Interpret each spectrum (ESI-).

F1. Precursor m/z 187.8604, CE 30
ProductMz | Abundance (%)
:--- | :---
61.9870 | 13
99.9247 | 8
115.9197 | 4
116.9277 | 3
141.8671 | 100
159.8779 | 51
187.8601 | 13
Likely inorganic or metal-containing ion. Estimated probability 0.80. RT 39 s.

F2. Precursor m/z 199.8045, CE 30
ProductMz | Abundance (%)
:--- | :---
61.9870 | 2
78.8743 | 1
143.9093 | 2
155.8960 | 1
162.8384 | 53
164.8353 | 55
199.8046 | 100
Likely inorganic or metal-containing ion. A better scan would help confirm this. Estimated probability 0.78. RT 38 s.

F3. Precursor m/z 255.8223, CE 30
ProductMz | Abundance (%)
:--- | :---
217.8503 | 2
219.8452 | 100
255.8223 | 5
Likely inorganic or metal-containing ion. A better scan would help confirm this. Estimated probability 0.78. RT 38 s.

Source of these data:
Sample origin: Arabidopsis thaliana
Mass spectrometer: Thermo Q Exactive HF hybrid Orbitrap
Run details: method: HILIC amide, negative mode; material: plant tissue
Dataset: Arabidopsis Nit1 knockout metabolomics
Accession: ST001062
